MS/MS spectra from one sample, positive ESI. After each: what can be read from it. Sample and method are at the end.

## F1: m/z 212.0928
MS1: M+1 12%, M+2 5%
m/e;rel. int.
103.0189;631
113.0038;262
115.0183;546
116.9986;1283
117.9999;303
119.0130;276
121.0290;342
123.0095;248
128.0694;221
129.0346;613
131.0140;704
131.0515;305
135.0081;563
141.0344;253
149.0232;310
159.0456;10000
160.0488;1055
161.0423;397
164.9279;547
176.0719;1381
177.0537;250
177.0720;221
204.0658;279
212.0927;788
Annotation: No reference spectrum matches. Candidate ion formulas, none certain: C7H18NO4S+ (39% of fragment height). Neutral losses: 2 H2O to 176.0719. It comes off at 555 s. Energy setting: 14.5.

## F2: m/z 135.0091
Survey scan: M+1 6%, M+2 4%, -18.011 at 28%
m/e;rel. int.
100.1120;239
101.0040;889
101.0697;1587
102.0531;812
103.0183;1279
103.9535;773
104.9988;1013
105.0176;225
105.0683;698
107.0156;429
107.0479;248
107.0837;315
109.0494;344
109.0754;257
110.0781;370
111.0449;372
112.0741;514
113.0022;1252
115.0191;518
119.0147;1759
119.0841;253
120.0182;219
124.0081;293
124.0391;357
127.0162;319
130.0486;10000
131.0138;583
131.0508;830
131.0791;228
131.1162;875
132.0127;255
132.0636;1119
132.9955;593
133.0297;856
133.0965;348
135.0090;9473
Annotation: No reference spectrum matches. No confident formula. Neutral losses: CH2O to 104.9988. It comes off at 555 s. Energy setting: 8.

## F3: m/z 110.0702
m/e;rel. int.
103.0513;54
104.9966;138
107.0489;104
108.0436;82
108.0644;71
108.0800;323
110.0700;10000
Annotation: Best ion formula, uncertain: C5H8N3+. A better scan would help confirm this. It comes off at 555 s. Energy setting: 6.

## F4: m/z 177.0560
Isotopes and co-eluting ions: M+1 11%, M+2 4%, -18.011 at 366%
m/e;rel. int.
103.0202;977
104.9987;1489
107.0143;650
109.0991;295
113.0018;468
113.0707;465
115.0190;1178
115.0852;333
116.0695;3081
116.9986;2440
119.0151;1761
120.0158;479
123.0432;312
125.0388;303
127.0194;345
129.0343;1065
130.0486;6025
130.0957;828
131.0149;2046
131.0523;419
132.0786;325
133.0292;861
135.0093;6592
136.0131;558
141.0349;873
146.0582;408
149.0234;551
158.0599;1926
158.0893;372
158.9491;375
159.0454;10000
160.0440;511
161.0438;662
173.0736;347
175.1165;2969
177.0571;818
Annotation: Probably not a sample metabolite as such: iron adduct ion, FeC6H17O2+. Confidence 0.85. It comes off at 555 s. Energy setting: 11.7.

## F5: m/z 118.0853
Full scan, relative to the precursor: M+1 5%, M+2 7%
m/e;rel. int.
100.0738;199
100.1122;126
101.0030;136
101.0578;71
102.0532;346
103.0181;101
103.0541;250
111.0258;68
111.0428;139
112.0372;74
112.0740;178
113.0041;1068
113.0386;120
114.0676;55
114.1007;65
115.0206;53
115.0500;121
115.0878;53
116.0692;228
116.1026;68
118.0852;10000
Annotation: Ion formula C5H12NO2+; adduct and structure open. It comes off at 556 s. Energy setting: 7.

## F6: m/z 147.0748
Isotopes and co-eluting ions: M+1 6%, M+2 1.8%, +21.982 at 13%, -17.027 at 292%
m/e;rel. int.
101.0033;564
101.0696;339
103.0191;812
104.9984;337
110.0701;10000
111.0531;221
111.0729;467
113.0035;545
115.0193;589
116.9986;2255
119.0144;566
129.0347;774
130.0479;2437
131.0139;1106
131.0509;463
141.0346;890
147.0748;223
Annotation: Best ion formula, uncertain: C5H11N2O3+. This ion alone may not settle the call. Some main peaks are unassigned, so the spectrum may be mixed. It comes off at 558 s. Energy setting: 9.3.

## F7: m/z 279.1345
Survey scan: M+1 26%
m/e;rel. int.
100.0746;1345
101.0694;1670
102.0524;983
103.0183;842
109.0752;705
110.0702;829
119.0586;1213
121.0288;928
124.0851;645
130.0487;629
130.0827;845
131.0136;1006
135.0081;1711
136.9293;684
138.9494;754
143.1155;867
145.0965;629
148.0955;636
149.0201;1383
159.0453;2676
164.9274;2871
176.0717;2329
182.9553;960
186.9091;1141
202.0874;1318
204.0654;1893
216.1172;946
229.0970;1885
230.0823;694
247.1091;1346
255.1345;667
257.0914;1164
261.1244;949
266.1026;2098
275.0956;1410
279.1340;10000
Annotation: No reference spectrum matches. No confident formula. Neutral losses: H2O to 261.1244, CH4O to 247.1091. Small ions: 148.0955 C6H14NO3+, 130.0487 C5H8NO3+, 124.0851 C6H10N3+, 119.0586 C7H7N2+, 110.0702 C5H8N3+, 109.0752 C6H9N2+, 101.0694 C4H9N2O+. It comes off at 558 s. Energy setting: 20.

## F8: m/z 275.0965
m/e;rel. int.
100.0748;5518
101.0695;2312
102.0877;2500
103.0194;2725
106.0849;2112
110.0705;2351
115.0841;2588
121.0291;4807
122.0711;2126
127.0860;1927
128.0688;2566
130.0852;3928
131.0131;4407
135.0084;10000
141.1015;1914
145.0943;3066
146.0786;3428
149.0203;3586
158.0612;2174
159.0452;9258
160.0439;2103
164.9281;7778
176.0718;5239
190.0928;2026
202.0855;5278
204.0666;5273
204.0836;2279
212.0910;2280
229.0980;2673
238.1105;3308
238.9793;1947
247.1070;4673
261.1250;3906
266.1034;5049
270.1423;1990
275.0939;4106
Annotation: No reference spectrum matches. No confident formula. Small ions: 106.0849 C4H12NO2+, 101.0695 C4H9N2O+. It comes off at 558 s. Energy setting: 20.

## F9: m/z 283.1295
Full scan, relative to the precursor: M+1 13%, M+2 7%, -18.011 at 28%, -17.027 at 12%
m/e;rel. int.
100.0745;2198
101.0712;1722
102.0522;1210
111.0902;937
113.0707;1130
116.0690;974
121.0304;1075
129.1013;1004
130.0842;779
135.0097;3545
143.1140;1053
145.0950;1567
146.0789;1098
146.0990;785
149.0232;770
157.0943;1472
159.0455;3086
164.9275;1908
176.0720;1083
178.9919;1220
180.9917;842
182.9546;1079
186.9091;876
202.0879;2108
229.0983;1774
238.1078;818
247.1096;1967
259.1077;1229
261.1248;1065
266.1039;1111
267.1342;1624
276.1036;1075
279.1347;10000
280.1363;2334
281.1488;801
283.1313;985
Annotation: Likely metal adduct ion. Confidence 0.54. It comes off at 559 s. Energy setting: 20.

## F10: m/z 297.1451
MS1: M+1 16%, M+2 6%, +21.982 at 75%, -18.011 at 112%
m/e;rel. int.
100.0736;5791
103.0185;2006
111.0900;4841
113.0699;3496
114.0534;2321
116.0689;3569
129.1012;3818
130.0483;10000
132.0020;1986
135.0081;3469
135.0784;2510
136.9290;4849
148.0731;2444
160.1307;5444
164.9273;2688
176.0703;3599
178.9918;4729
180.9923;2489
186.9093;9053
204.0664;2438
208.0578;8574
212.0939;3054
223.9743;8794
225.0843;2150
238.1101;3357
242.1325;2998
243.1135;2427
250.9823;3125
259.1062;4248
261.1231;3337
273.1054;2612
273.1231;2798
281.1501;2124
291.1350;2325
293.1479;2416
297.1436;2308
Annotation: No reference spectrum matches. No confident formula. Neutral losses: 2 H2O to 261.1231, 3 H2O to 243.1135. Small ions: 116.0689 C5H10NO2+, 113.0699 C5H9N2O+, 111.0900 C6H11N2+. It comes off at 560 s. Energy setting: 21.

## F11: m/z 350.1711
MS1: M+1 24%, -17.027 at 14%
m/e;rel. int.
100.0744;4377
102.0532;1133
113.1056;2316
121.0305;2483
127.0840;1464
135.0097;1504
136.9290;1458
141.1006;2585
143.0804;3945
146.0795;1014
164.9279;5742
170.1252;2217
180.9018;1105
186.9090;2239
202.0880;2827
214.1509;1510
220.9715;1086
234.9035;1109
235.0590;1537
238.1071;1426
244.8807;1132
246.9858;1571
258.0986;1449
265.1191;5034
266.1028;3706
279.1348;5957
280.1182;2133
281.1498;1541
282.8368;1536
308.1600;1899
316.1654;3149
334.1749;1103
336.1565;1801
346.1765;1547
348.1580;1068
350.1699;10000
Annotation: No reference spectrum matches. No confident formula. Neutral losses: C2H2O to 308.1600. Small ions: 146.0795 C6H12NO3+, 143.0804 C6H11N2O2+, 113.1056 C6H13N2+, 102.0532 C4H8NO2+. It comes off at 560 s. Energy setting: 26.

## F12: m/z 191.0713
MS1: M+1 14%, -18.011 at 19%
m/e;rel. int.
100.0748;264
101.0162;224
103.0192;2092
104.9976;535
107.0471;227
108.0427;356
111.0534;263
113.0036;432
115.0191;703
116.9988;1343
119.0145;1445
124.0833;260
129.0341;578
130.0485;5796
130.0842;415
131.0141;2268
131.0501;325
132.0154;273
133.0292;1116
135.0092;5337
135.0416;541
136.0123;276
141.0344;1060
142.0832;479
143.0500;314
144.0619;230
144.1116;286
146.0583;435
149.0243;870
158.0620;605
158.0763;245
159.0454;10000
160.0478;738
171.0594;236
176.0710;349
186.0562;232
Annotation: Probably not a sample metabolite as such: iron adduct ion, FeC7H19O2+. Confidence 0.67. It comes off at 560 s. Energy setting: 13.

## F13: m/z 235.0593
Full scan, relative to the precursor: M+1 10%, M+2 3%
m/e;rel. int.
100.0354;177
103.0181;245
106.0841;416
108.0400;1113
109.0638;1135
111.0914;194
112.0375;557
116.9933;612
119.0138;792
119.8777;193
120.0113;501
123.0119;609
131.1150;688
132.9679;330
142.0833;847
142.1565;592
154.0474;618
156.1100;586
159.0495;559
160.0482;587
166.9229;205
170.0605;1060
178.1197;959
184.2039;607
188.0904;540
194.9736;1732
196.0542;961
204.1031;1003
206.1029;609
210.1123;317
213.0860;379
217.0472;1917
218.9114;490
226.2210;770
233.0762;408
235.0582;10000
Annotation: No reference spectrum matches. No confident formula. Neutral losses: C5H8O4 to 103.0181. Small ions: 112.0375 C5H6NO2+. It comes off at 563 s. Energy setting: 16.

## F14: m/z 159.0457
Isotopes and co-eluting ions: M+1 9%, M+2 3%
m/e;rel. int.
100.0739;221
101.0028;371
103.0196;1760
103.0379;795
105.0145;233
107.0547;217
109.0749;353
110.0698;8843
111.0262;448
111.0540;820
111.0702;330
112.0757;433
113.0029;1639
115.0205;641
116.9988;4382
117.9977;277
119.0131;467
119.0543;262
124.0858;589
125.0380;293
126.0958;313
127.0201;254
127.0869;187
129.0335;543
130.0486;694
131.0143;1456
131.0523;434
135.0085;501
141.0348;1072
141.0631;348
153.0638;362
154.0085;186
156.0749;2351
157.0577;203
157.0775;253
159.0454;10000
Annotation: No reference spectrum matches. No confident formula. Neutral losses: H2O to 141.0348, C2H4 to 131.0143, C3H6 to 116.9988, C2H6O to 113.0029. Small ions: 111.0540 C5H7N2O+, 110.0698 C5H8N3+. It comes off at 563 s. Energy setting: 10.

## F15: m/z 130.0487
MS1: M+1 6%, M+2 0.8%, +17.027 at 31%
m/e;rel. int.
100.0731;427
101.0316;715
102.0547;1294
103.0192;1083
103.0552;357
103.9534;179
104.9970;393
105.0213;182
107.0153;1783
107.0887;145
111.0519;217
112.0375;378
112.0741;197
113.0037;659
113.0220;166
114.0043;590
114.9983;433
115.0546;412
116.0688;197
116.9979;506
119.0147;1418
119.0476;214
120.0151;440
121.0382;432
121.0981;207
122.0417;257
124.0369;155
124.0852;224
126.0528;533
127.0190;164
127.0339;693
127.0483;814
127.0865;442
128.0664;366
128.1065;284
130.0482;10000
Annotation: Best ion formula, uncertain: C5H8NO3+. It comes off at 563 s. Energy setting: 8.

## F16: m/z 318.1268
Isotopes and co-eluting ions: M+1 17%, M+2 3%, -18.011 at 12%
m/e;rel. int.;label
100.0744;2949;C5H10NO+
102.0536;1206;C4H8NO2+
109.0620;2705;C5H7N3+•
110.0699;7334;C5H8N3+
110.0938;947;
111.0426;1610;C6H7O2+
111.0532;4153;
112.0851;3477;C5H10N3+
113.1051;1625;
114.0914;1024;
122.0582;1742;C7H8NO+ (C5H12N2O6 lost)
122.0696;2445;C6H8N3+ (C6H12O7 lost)
124.0853;4304;C6H10N3+ (C6H10O7 lost)
125.0929;3318;
126.0528;1866;
127.0373;1131;C6H7O3+ (C6H13N3O4 lost)
127.0857;1148;C6H11N2O+ (C6H9NO6 lost)
130.0475;996;
133.0731;944;
136.9289;2722;
138.1015;1686;C7H12N3+ (C5H8O7 lost)
150.1007;956;C8H12N3+ (C4H8O7 lost)
152.0796;1593;
152.1043;1263;
154.0955;10000;C7H12N3O+ (C5H8O6 lost)
156.0752;4087;C6H10N3O2+ (C6H10O5 lost)
164.9271;3162;
179.0833;941;
190.0952;4678;C10H12N3O+ (C2H8O6 lost)
198.0833;2177;
200.9167;1030;
202.0895;1025;
220.1046;2034;
223.9743;1504;
238.1132;2888;
273.1254;1008;
Annotation: Best ion formula, uncertain: C12H20N3O7+. Confidence 0.54. It comes off at 563 s. Energy setting: 23.
Structure candidates for C12H19N3O7 [M+H]+, most likely first: O=C(O)C(Cc1cnc[nH]1)NC1OC(CO)C(O)C(O)C1O, p=0.17; N-(1-Deoxy-1-fructosyl)histidine, O=C(O)C(Cc1c[nH]cn1)NCC1(O)OC(CO)C(O)C1O, p=0.17; none of these, p=0.66

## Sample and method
Sample origin: Homo sapiens
MS platform: Agilent 6550 QTOF
Sample: method: HILIC positive mode; material: follicular fluid; clinical group: unexplained infertility; fertility status: UI; sample source: Follicular fluid
Study: Dysregulated Follicular Fluid Metabolism in Women with Unexplained Infertility
